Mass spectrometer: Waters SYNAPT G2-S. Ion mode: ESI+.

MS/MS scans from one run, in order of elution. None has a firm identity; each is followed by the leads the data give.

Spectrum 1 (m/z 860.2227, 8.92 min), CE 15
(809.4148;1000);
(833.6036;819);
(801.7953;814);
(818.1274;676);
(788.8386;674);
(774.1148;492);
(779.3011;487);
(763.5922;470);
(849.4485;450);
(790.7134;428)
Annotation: No formula scored well. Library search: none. The spectrum may be mixed.

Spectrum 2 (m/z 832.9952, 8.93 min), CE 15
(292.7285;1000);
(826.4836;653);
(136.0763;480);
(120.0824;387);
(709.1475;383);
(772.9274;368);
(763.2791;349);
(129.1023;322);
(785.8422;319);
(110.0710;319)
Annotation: No formula scored well. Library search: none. The spectrum may be mixed.

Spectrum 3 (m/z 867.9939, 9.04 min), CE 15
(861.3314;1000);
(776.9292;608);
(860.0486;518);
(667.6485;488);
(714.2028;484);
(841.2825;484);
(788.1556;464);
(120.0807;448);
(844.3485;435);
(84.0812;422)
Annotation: Precursor loses C3H9NO2 to 776.9292. No formula scored well. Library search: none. The spectrum may be mixed.

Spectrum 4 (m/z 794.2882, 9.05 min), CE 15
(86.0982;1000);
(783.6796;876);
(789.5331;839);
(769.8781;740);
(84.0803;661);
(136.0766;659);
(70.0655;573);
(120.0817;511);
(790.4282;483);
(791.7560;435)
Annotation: No formula scored well. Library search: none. The spectrum may be mixed.

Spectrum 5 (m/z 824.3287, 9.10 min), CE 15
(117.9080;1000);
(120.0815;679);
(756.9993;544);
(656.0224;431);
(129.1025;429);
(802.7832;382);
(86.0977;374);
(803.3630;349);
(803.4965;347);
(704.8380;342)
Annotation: No formula scored well. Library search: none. The spectrum may be mixed.

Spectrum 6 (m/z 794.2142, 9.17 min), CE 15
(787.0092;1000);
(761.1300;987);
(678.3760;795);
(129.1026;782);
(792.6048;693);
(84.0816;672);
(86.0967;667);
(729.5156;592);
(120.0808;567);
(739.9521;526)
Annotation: No formula scored well. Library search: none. The spectrum may be mixed.

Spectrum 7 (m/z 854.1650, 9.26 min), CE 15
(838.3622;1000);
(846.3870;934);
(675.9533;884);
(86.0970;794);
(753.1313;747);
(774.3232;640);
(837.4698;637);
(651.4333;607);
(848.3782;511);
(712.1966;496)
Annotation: No formula scored well. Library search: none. The spectrum may be mixed.

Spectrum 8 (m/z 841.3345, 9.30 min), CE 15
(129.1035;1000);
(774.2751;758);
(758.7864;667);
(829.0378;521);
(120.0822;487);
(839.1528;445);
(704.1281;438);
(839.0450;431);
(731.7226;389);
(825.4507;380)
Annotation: No formula scored well. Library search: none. The spectrum may be mixed.

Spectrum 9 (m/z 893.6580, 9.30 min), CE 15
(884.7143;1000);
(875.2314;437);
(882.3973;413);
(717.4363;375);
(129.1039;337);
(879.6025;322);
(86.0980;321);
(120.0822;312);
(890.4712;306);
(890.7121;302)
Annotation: No formula scored well. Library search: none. The spectrum may be mixed.

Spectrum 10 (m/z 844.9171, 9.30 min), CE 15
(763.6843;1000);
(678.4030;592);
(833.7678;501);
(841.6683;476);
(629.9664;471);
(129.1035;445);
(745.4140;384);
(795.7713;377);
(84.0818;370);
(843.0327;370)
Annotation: No formula scored well. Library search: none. The spectrum may be mixed.

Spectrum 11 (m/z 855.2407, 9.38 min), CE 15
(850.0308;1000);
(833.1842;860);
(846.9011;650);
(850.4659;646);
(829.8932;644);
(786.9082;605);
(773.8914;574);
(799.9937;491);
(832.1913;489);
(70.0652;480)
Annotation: No formula scored well. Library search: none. The spectrum may be mixed.

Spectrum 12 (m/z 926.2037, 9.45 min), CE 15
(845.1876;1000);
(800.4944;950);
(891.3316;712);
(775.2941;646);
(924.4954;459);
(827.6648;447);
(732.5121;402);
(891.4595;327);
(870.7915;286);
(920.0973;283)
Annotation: No formula scored well. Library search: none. The spectrum may be mixed.

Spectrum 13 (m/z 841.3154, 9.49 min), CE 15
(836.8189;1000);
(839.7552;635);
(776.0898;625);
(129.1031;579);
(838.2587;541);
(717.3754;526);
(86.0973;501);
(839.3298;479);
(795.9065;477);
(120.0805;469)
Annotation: No formula scored well. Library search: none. The spectrum may be mixed.

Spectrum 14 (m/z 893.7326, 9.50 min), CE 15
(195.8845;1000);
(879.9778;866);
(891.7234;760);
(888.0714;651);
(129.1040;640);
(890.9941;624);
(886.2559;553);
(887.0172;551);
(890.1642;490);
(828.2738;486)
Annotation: Reads as multiply charged ion. This ion alone may not settle the call. Confidence 0.90. The spectrum may be mixed.

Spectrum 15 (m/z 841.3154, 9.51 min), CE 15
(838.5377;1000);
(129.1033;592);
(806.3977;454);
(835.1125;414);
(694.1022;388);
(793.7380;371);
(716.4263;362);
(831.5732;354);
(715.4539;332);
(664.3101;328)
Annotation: No formula scored well. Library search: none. The spectrum may be mixed.

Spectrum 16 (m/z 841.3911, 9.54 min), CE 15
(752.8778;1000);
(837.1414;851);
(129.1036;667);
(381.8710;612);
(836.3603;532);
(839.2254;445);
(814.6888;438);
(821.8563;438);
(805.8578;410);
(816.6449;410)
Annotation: No formula scored well. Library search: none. The spectrum may be mixed.

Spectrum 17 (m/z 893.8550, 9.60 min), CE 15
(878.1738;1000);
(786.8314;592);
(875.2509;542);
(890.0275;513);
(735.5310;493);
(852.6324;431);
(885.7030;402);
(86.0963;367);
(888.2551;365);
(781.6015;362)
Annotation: No formula scored well. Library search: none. The spectrum may be mixed.

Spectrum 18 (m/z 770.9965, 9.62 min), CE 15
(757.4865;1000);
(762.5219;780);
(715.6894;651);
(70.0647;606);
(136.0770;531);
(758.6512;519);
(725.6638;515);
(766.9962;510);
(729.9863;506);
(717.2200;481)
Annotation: No formula scored well. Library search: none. The spectrum may be mixed.

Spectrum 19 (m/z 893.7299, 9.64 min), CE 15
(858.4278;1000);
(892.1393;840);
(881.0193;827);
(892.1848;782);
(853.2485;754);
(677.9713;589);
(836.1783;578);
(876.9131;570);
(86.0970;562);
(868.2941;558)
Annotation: Reads as multiply charged ion. This ion alone may not settle the call. Confidence 0.90. The spectrum may be mixed.

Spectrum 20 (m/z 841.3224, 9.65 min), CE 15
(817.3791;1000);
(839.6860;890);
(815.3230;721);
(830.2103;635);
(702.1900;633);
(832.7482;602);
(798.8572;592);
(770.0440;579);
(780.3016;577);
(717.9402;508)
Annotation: No formula scored well. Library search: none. The spectrum may be mixed.

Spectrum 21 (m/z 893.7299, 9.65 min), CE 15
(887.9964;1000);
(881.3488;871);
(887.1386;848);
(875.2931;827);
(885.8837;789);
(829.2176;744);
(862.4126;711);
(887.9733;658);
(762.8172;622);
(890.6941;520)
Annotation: Reads as multiply charged ion. This ion alone may not settle the call. Confidence 0.90. The spectrum may be mixed.

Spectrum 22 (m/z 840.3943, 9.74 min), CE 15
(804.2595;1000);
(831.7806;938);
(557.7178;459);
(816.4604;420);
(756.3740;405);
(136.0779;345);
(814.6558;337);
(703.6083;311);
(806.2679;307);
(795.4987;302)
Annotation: No formula scored well. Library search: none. The spectrum may be mixed.

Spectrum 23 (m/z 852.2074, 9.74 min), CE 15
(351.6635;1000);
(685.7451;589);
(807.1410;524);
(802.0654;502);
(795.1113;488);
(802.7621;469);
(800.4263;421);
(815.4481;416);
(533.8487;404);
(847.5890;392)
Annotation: Precursor loses C2H7N to 807.1410. No formula scored well. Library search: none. The spectrum may be mixed.

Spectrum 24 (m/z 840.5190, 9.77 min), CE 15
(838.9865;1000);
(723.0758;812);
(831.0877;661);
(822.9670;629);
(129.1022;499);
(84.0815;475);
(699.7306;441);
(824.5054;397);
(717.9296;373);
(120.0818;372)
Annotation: No formula scored well. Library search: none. The spectrum may be mixed.

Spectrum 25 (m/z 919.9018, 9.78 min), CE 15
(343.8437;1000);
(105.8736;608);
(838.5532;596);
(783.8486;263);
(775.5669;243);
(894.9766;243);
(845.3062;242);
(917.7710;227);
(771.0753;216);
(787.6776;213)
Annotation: No formula scored well. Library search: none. The spectrum may be mixed.

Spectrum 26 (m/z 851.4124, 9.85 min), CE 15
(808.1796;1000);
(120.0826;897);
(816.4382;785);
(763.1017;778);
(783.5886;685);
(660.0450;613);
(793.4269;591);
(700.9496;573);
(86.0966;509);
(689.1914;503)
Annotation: No formula scored well. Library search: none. The spectrum may be mixed.

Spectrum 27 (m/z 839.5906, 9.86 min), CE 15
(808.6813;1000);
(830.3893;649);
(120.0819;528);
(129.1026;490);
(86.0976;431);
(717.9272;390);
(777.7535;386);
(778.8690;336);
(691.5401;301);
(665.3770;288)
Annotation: No formula scored well. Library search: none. The spectrum may be mixed.

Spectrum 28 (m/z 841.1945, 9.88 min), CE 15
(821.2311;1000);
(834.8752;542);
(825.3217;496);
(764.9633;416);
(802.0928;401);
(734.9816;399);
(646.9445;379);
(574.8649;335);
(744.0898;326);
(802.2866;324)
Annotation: No formula scored well. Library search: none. The spectrum may be mixed.

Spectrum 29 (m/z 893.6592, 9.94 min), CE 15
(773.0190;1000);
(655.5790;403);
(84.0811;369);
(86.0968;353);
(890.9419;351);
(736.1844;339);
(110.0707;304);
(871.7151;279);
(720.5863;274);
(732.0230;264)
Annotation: No formula scored well. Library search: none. The spectrum may be mixed.

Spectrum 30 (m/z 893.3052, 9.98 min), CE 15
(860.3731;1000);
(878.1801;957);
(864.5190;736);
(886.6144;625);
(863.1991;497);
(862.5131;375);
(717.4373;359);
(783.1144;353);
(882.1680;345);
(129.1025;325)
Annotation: No formula scored well. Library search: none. The spectrum may be mixed.
